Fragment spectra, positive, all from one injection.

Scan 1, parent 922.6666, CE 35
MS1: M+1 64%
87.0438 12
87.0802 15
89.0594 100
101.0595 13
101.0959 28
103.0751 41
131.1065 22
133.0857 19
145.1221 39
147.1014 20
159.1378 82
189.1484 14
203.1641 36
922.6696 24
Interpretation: Best ion formula, uncertain: C45H96NO17+. Eluted at 9.9 min.
Peaks:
  922.6696 C45H96NO17+ precursor
  203.1641 C11H23O3+
  189.1484 C10H21O3+
  159.1378 C9H19O2+
  147.1014 C7H15O3+
  145.1221 C8H17O2+
  133.0857 C6H13O3+
  131.1065 C7H15O2+
  103.0751 C5H11O2+
  101.0959 C6H13O+
  101.0595 C5H9O2+
  89.0594 C4H9O2+
  87.0802 C5H11O+
  87.0438 C4H7O2+

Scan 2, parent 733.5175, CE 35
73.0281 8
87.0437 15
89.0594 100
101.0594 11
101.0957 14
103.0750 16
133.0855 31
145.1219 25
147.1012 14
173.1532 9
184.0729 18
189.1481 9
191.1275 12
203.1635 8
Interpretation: Likely multiply charged ion. Another ion of the same compound would help confirm this. The spectrum may be mixed. Eluted at 9.9 min.

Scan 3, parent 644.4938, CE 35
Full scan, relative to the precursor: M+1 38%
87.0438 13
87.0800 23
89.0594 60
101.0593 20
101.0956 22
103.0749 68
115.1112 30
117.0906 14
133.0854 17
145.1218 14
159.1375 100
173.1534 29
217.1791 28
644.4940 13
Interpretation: C32H70NO11+; most likely C32H66O11 as [M+NH4]+. No structure assigned. Eluted at 10.0 min.
Peaks:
  644.4940 C32H70NO11+ precursor
  217.1791 C12H25O3+
  173.1534 C10H21O2+
  159.1375 C9H19O2+
  145.1218 C8H17O2+
  133.0854 C6H13O3+
  117.0906 C6H13O2+
  115.1112 C7H15O+
  103.0749 C5H11O2+
  101.0956 C6H13O+
  101.0593 C5H9O2+
  89.0594 C4H9O2+
  87.0800 C5H11O+
  87.0438 C4H7O2+

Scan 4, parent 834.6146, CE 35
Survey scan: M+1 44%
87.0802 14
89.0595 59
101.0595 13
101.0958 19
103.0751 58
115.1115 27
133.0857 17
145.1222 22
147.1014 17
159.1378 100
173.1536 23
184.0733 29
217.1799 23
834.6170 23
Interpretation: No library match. Formula: undetermined. Low-mass fragments fit 159.1378 C9H19O2+, 147.1014 C7H15O3+, 145.1222 C8H17O2+, 133.0857 C6H13O3+, 115.1115 C7H15O+, 103.0751 C5H11O2+, 101.0958 C6H13O+, 101.0595 C5H9O2+, 89.0595 C4H9O2+, 87.0802 C5H11O+. Eluted at 10.0 min.

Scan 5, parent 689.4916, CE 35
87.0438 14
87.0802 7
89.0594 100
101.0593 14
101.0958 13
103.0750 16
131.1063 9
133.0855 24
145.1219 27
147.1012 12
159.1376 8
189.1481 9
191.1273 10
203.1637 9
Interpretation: Likely multiply charged ion. Another ion of the same compound would help confirm this. The spectrum may be mixed. Eluted at 10.0 min.

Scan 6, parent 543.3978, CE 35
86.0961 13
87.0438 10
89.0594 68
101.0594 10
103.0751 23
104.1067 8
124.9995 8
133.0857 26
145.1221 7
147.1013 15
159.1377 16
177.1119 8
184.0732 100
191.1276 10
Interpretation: Likely multiply charged ion. Another ion of the same compound would help confirm this. The spectrum may be mixed. Eluted at 10.0 min.

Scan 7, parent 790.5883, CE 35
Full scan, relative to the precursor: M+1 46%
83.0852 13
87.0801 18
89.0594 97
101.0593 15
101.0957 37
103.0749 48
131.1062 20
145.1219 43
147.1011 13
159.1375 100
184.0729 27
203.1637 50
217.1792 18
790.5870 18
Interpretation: Best ion formula, uncertain: C39H84NO14+. This spectrum alone may not be enough to confirm it. Eluted at 10.0 min.
Peaks:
  790.5870 C39H84NO14+ precursor
  217.1792 C12H25O3+
  203.1637 C11H23O3+
  184.0729 C9H12O4+•
  159.1375 C9H19O2+
  147.1011 C7H15O3+
  145.1219 C8H17O2+
  131.1062 C7H15O2+
  103.0749 C5H11O2+
  101.0957 C6H13O+
  101.0593 C5H9O2+
  89.0594 C4H9O2+
  87.0801 C5H11O+
  83.0852 C6H11+
Candidates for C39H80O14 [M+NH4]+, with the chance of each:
  CCCCCCCCCCCCCOCCOCCOCCOCCOCCOCCOCCOCCOCCOCCOCCOCCOCCO 0.19
  CC(C)CCCCCCCCCCOCCOCCOCCOCCOCCOCCOCCOCCOCCOCCOCCOCCOCCO 0.03
  other 0.78

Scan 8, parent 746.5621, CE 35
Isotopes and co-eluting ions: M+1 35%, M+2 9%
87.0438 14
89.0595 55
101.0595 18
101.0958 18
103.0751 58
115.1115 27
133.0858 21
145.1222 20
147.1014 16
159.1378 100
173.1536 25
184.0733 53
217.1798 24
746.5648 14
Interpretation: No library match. Formula: undetermined. Low-mass fragments fit 173.1536 C10H21O2+, 159.1378 C9H19O2+, 147.1014 C7H15O3+, 145.1222 C8H17O2+, 133.0858 C6H13O3+, 115.1115 C7H15O+, 103.0751 C5H11O2+, 101.0958 C6H13O+, 101.0595 C5H9O2+, 89.0595 C4H9O2+, 87.0438 C4H7O2+. Eluted at 10.1 min.

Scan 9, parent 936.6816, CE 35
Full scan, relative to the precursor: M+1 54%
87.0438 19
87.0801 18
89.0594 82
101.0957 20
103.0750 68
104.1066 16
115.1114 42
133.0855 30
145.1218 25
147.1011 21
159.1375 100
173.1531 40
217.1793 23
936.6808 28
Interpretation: Best ion formula, uncertain: C46H98NO17+. This spectrum alone may not be enough to confirm it. Eluted at 10.1 min.
Peaks:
  936.6808 C46H98NO17+ precursor
  217.1793 C12H25O3+
  173.1531 C10H21O2+
  159.1375 C9H19O2+
  147.1011 C7H15O3+
  145.1218 C8H17O2+
  133.0855 C6H13O3+
  115.1114 C7H15O+
  103.0750 C5H11O2+
  101.0957 C6H13O+
  89.0594 C4H9O2+
  87.0801 C5H11O+
  87.0438 C4H7O2+

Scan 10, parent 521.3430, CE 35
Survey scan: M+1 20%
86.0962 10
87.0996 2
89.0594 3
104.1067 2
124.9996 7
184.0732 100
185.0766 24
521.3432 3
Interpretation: Probably LPC 18:2, C26H50NO7P, as [M+H]+. The selected precursor is its M+1 isotope peak. Eluted at 10.1 min.

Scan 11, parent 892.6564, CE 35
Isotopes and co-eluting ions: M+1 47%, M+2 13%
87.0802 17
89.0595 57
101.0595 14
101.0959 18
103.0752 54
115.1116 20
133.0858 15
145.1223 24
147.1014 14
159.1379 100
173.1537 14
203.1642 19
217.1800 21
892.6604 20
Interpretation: Best ion formula, uncertain: C44H94NO16+. This spectrum alone may not be enough to confirm it. Eluted at 10.2 min.
Peaks:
  892.6604 C44H94NO16+ precursor
  217.1800 C12H25O3+
  203.1642 C11H23O3+
  173.1537 C10H21O2+
  159.1379 C9H19O2+
  147.1014 C7H15O3+
  145.1223 C8H17O2+
  133.0858 C6H13O3+
  115.1116 C7H15O+
  103.0752 C5H11O2+
  101.0959 C6H13O+
  101.0595 C5H9O2+
  89.0595 C4H9O2+
  87.0802 C5H11O+

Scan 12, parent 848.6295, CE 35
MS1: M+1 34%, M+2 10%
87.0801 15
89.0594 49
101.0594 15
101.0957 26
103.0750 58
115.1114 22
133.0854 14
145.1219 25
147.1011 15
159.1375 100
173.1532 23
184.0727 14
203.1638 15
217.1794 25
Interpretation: Best ion formula, uncertain: C42H90NO15+. This spectrum alone may not be enough to confirm it. Eluted at 10.2 min.
Peaks:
  217.1794 C12H25O3+
  203.1638 C11H23O3+
  184.0727 C9H12O4+•
  173.1532 C10H21O2+
  159.1375 C9H19O2+
  147.1011 C7H15O3+
  145.1219 C8H17O2+
  133.0854 C6H13O3+
  115.1114 C7H15O+
  103.0750 C5H11O2+
  101.0957 C6H13O+
  101.0594 C5H9O2+
  89.0594 C4H9O2+
  87.0801 C5H11O+
Candidates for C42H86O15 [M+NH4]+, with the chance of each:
  CC(O)COC(C)COC(C)COC(C)COC(C)COC(C)COC(C)COC(C)COC(C)COC(C)COC(C)COC(C)COC(C)COC(C)CO 0.33
  other 0.67

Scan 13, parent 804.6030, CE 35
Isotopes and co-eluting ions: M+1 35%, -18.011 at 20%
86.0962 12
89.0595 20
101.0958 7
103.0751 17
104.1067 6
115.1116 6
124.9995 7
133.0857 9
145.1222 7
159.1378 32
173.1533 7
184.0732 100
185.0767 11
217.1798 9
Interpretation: Tentatively the lipid PC 36:2;O (C44H84NO9P, [M+H]+). The selected precursor is its M+2 isotope peak. Eluted at 10.3 min.

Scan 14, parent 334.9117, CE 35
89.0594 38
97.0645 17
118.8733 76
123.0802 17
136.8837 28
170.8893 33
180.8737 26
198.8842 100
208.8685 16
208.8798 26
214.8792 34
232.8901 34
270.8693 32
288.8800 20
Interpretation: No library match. Formula: undetermined. Low-mass fragments fit 123.0802 C8H11O+, 97.0645 C6H9O+, 89.0594 C4H9O2+. Eluted at 10.7 min.

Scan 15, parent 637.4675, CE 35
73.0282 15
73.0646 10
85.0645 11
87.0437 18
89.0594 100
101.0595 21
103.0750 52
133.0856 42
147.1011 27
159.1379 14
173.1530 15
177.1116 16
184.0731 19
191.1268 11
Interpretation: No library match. Candidate ion formulas, none certain: C37H65O8+ (92% of fragment height). Top candidate: [M+H]+ of C37H64O8. Assuming C37H65O8+: peaks explained: 191.1268 C9H19O4+, 173.1530 C10H21O2+, 159.1379 C9H19O2+, 147.1011 C7H15O3+, 103.0750 C5H11O2+, 101.0595 C5H9O2+, 87.0437 C4H7O2+, 85.0645 C5H9O+, 73.0646 C4H9O+, 73.0282 C3H5O2+. Eluted at 10.7 min.

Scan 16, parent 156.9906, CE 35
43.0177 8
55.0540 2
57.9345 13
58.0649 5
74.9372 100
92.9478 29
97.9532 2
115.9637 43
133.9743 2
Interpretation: Likely inorganic or metal-containing ion. Eluted at 10.7 min.

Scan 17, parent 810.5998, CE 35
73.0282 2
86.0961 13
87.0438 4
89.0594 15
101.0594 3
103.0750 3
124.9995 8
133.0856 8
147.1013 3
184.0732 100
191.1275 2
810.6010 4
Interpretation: C46H85NO8P+; most likely C46H84NO8P as [M+H]+. No structure assigned. Class: Glycerophospholipids. The spectrum may be mixed. Eluted at 10.7 min.
Peaks:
  810.6010 C46H85NO8P+ precursor
  184.0732 C5H15NO4P+
  124.9995 C2H6O4P+
  86.0961 C5H12N+

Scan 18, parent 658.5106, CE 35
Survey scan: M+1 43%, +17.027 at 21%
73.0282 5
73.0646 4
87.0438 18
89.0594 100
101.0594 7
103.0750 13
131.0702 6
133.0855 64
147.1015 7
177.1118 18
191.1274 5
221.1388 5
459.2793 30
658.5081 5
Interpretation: C33H72NO11+; most likely C33H68O11 as [M+NH4]+. No structure assigned. Eluted at 10.8 min.
Peaks:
  658.5081 C33H72NO11+ precursor
  459.2793 C20H43O11+
  191.1274 C9H19O4+
  177.1118 C8H17O4+
  147.1015 C7H15O3+
  133.0855 C6H13O3+
  131.0702 C6H11O3+
  103.0750 C5H11O2+
  101.0594 C5H9O2+
  89.0594 C4H9O2+
  87.0438 C4H7O2+
  73.0646 C4H9O+
  73.0282 C3H5O2+
Candidates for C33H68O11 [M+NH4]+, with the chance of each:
  C13-Alcohol-10-ethoxylate, CCCCCCCCCCCCCOCCOCCOCCOCCOCCOCCOCCOCCOCCOCCO 0.23
  CCCCCCCCCCCC(C)OCCOCCOCCOCCOCCOCCOCCOCCOCCOCCO 0.20
  CC(C)CCCCCCCCCCOCCOCCOCCOCCOCCOCCOCCOCCOCCOCCO 0.05
  other 0.52

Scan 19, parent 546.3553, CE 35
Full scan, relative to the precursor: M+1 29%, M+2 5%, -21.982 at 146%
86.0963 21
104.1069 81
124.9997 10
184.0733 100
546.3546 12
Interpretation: Tentatively the lipid LPC 20:3 (C28H52NO7P, [M+H]+). Eluted at 10.8 min.
Peaks:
  546.3546 C28H53NO7P+ precursor
  184.0733 C5H15NO4P+
  124.9997 C2H6O4P+
  104.1069 C5H14NO+
  86.0963 C5H12N+

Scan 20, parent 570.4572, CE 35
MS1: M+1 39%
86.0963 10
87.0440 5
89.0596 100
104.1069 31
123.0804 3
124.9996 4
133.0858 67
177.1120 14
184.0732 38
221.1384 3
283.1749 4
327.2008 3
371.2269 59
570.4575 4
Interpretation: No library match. Formula: undetermined. Low-mass fragments fit 133.0858 C6H13O3+, 104.1069 C5H14NO+, 89.0596 C4H9O2+, 86.0963 C5H12N+. Eluted at 10.8 min.

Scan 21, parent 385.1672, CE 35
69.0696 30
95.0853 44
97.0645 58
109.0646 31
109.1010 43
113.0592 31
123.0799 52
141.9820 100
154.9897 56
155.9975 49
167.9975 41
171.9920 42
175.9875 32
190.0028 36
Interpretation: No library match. Formula: undetermined. Low-mass fragments fit 123.0799 C8H11O+, 113.0592 C6H9O2+, 109.1010 C8H13+, 109.0646 C7H9O+, 97.0645 C6H9O+, 95.0853 C7H11+, 69.0696 C5H9+. Eluted at 10.8 min.

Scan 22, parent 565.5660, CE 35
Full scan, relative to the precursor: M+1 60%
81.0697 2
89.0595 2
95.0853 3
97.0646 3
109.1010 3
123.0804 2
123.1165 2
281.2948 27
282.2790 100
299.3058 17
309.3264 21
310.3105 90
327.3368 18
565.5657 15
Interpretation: [M+H]+ of C36H72N2O2; probably N-[2-(hexadecanoylamino)ethyl]octadecanamide, CCCCCCCCCCCCCCCCCC(=O)NCCNC(=O)CCCCCCCCCCCCCCC or a near isomer. Eluted at 10.9 min.
Peaks:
  565.5657 C36H73N2O2+ precursor
  327.3368 C20H43N2O+
  309.3264 C20H41N2+
  282.2790 C18H36NO+
  281.2948 C18H37N2+
Candidates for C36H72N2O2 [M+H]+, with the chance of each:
  N-[2-(hexadecanoylamino)ethyl]octadecanamide, CCCCCCCCCCCCCCCCCC(=O)NCCNC(=O)CCCCCCCCCCCCCCC 0.72
  other 0.28

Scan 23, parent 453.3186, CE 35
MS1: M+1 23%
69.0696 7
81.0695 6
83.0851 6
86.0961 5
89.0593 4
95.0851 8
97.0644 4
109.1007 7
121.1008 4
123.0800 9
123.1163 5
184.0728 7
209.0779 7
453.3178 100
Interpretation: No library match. Formula: undetermined. Low-mass fragments fit 123.1163 C9H15+, 123.0800 C8H11O+, 121.1008 C9H13+, 109.1007 C8H13+, 97.0644 C6H9O+, 95.0851 C7H11+, 89.0593 C4H9O2+, 86.0961 C5H12N+, 83.0851 C6H11+, 81.0695 C6H9+, 69.0696 C5H9+. Eluted at 11.0 min.

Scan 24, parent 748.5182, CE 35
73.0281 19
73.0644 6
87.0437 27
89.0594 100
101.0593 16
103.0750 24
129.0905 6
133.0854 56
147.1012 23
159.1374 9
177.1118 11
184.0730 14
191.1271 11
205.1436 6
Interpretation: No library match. Formula: undetermined. Low-mass fragments fit 159.1374 C9H19O2+, 147.1012 C7H15O3+, 133.0854 C6H13O3+, 129.0905 C7H13O2+, 103.0750 C5H11O2+, 101.0593 C5H9O2+, 89.0594 C4H9O2+, 87.0437 C4H7O2+, 73.0644 C4H9O+, 73.0281 C3H5O2+. Eluted at 11.0 min.

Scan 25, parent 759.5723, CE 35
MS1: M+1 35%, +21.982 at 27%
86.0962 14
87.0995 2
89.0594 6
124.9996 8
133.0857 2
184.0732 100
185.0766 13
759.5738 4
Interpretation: Tentatively the lipid PC 34:2 (C42H80NO8P, [M+H]+). The selected precursor is its M+1 isotope peak. Eluted at 11.0 min.

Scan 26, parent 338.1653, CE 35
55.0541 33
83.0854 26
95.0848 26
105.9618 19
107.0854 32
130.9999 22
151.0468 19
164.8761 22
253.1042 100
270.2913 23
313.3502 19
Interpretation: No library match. Formula: undetermined. Low-mass fragments fit 107.0854 C8H11+, 95.0848 C7H11+, 83.0854 C6H11+, 55.0541 C4H7+. Eluted at 11.0 min.

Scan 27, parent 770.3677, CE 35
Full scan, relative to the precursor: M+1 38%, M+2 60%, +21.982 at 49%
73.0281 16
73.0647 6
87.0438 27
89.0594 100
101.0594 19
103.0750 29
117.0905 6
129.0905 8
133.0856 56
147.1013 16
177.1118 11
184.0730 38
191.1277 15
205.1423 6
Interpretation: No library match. Formula: undetermined. Low-mass fragments fit 147.1013 C7H15O3+, 133.0856 C6H13O3+, 129.0905 C7H13O2+, 117.0905 C6H13O2+, 103.0750 C5H11O2+, 101.0594 C5H9O2+, 89.0594 C4H9O2+, 87.0438 C4H7O2+, 73.0647 C4H9O+, 73.0281 C3H5O2+. Eluted at 11.1 min.

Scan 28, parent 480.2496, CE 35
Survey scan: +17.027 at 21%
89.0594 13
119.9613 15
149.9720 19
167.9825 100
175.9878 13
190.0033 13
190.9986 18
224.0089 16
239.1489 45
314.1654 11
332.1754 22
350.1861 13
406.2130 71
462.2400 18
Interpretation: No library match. Formula: undetermined. Low-mass fragments fit 89.0594 C4H9O2+. Eluted at 11.1 min.

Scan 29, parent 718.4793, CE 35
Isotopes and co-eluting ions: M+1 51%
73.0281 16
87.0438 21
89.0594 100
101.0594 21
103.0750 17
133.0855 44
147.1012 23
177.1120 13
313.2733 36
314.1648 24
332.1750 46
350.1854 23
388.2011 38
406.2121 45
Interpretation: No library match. Formula: undetermined. Low-mass fragments fit 147.1012 C7H15O3+, 133.0855 C6H13O3+, 103.0750 C5H11O2+, 101.0594 C5H9O2+, 89.0594 C4H9O2+, 87.0438 C4H7O2+, 73.0281 C3H5O2+. Eluted at 11.1 min.

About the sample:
Source: Homo sapiens
Acquired on: Thermo Orbitrap Fusion Lumos Tribrid
Time: day 28 after CAR T infusion
Material: bone marrow serum
Method: reversed-phase positive
Clinical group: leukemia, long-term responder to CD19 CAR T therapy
Treatment: CD19 CAR T cell therapy
Run details: outcome: Long-term responders
Title: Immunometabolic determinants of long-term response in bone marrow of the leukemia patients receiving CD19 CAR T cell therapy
